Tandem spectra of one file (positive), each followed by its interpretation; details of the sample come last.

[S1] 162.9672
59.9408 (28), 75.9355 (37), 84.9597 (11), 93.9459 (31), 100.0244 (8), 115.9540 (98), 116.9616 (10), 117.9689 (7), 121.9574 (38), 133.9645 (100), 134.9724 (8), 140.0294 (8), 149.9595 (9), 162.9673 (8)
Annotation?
Reads as inorganic or metal-containing ion. Observed at 15 s.

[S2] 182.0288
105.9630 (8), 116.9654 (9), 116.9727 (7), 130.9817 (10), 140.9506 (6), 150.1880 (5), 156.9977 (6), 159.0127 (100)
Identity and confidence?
Reads as inorganic or metal-containing ion. Observed at 19 s.

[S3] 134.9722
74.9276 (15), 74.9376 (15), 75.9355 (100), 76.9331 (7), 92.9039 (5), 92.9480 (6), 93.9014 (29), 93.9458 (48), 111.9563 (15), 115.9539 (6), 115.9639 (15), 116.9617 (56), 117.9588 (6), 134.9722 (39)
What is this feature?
Reads as inorganic or metal-containing ion. Observed at 15 s.

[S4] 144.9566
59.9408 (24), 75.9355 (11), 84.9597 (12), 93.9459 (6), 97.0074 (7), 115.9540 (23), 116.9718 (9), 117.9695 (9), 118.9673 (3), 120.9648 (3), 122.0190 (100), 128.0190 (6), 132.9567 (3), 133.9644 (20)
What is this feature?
Reads as inorganic or metal-containing ion. Observed at 15 s.

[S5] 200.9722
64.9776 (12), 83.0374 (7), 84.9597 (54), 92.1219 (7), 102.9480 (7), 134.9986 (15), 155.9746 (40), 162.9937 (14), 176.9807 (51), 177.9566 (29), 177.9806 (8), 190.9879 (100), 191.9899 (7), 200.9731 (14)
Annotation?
Best ion formula, uncertain: C7H2N2NaO2S+. Another ion of the same compound would help confirm this. Some main peaks are unassigned, so the spectrum may be mixed. Observed at 15 s.

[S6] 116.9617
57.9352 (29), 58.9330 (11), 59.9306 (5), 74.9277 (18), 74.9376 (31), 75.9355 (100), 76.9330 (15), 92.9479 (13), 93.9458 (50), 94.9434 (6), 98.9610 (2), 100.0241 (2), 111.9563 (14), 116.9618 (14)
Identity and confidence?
Reads as inorganic or metal-containing ion. Observed at 14 s.

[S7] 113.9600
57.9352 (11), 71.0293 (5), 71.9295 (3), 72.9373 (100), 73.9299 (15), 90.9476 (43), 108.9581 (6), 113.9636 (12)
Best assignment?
Reads as inorganic or metal-containing ion. Observed at 13 s.

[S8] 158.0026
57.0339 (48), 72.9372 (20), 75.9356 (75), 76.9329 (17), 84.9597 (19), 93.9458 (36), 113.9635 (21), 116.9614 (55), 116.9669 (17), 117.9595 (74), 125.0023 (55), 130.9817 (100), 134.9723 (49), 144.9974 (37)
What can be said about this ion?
Reads as inorganic or metal-containing ion. Observed at 21 s.

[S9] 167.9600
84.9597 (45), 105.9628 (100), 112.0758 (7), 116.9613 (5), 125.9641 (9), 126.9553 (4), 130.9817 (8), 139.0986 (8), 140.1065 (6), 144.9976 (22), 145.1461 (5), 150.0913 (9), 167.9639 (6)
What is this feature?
Reads as inorganic or metal-containing ion. Observed at 16 s.

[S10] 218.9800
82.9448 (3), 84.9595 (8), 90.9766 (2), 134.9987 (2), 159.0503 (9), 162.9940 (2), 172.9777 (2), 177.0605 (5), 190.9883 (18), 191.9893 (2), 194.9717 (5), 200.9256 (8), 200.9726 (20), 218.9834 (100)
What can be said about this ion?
Reads as inorganic or metal-containing ion. A better scan would help confirm this. Observed at 14 s.

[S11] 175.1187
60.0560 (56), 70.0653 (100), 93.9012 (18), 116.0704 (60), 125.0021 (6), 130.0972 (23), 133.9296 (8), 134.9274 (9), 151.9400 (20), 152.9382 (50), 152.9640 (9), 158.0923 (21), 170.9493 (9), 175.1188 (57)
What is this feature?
Likely Arginine, NC(N)=NCCCC(N)C(=O)O (C6H14N4O2, [M+H]+). Observed at 16 s.
Peak formulas, by exact mass: m/z 70.0653 C4H8N+; m/z 116.0704 C5H10NO2+ (piece *CCCC(N)C(=O)O); m/z 130.0972 C5H12N3O+ (CH3NO lost); m/z 158.0923 C6H12N3O2+ (NH3 lost); m/z 175.1188 precursor
Candidates for C6H14N4O2 [M+H]+, with the chance of each: 83% Arginine, NC(N)=NCCCC(N)C(=O)O; 17% none of these

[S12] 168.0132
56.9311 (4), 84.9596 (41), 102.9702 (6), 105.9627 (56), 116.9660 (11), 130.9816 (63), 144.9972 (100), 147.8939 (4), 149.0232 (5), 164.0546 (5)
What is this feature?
Reads as inorganic or metal-containing ion. Observed at 22 s.

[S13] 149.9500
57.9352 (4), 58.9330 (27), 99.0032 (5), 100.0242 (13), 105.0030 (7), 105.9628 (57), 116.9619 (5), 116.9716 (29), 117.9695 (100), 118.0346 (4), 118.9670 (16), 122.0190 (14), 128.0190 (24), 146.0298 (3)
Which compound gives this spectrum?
Reads as inorganic or metal-containing ion. Observed at 14 s.

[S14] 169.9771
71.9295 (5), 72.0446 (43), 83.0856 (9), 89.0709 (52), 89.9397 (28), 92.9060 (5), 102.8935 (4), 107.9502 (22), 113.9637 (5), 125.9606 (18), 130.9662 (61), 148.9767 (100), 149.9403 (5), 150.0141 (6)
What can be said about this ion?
Reads as inorganic or metal-containing ion. Observed at 12 s.

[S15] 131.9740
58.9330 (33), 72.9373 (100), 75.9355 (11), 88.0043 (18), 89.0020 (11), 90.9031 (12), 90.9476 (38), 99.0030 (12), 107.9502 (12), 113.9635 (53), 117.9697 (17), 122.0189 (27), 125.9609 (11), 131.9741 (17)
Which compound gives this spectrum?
Reads as inorganic or metal-containing ion. Observed at 13 s.

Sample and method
Instrument: Q Exactive
Sample: method: C18 reverse phase, positive mode, Q Exactive; material: six sulfonamide standard mix; run type: standard
Title: ONR Primary - Stool
Accession: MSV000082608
